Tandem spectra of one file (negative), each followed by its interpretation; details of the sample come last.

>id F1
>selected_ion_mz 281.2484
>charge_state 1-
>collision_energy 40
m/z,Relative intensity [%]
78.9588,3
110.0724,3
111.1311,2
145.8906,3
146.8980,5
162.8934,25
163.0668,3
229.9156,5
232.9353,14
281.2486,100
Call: Ion formula probably C18H33O2-. tR 274 s.

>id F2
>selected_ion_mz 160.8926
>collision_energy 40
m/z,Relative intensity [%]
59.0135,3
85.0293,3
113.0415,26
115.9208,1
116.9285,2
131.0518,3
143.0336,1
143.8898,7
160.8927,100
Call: Likely inorganic or metal-containing ion. This scan alone may not settle the call. The spectrum may be mixed. tR 274 s.

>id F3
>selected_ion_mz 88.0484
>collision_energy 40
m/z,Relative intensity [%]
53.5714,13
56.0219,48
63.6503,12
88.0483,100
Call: Ion formula C4H7O2-; adduct and structure open. The selected precursor is its M+1 isotope peak. tR 274 s.

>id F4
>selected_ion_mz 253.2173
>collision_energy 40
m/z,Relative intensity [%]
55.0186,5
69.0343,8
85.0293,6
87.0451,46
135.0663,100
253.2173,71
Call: Ion C16H29O2-, likely [M-H]- of C16H30O2; structure open. The spectrum may be mixed. tR 275 s.

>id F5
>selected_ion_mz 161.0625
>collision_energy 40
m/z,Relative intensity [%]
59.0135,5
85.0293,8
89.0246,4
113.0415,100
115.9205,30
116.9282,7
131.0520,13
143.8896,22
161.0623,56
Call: No confident match or formula. The spectrum may be mixed. tR 275 s.

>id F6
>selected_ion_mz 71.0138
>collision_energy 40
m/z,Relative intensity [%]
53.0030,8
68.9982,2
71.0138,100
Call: Ion C3H3O2-, likely [M-H]- of C3H4O2; structure open. tR 275 s.
Assigned peaks: 53.0030 C3HO- (H2O lost); 71.0138 precursor
Ranked candidates for C3H4O2 [M-H]-: Acrylic acid, C=CC(=O)O (13%); Malondialdehyde, O=CCC=O (11%); 2-Hydroxyprop-2-enal, C=C(O)C=O (9%); cycloprop-2-ene-1,2-diol, OC1=CC1O (7%); 3-methylideneoxiran-2-ol, C=C1OC1O (5%); something else (55%)

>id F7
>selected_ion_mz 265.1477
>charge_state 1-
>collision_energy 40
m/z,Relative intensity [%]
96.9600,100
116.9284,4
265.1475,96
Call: Likely Dodecyl sulfate, CCCCCCCCCCCCOS(=O)(=O)O or a close isomer (C12H26O4S, [M-H]-). Class: Organic sulfuric acids and derivatives. tR 275 s.
Assigned peaks: 96.9600 HO4S- (C12H24 lost); 265.1475 precursor
Ranked candidates for C12H26O4S [M-H]-: Dodecyl sulfate, CCCCCCCCCCCCOS(=O)(=O)O (45%); something else (55%)

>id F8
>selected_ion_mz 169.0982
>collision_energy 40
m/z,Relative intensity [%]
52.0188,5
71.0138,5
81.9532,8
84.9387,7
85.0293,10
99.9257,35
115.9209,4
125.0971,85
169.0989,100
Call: Ion formula probably C8H13N2O2-. tR 275 s.

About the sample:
MS platform: Thermo Q Exactive HF-X Orbitrap
Preparation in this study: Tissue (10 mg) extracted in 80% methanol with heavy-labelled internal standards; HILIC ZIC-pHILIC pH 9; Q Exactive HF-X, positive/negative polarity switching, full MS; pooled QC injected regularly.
Study design: Untargeted metabolomics of mouse cortex and hippocampus compares normal daily sleep, rebound sleep after gentle sleep deprivation, and sickness sleep after LPS injection. All samples were collected at the same time of day to remove circadian effects.
This injection: run type: pooled QC; method: data-dependent MS/MS, negative mode; material: Brain; chromatography: HILIC; SeQuant ZIC- pHILIC (150 x 2.1mm,5um)
Dataset: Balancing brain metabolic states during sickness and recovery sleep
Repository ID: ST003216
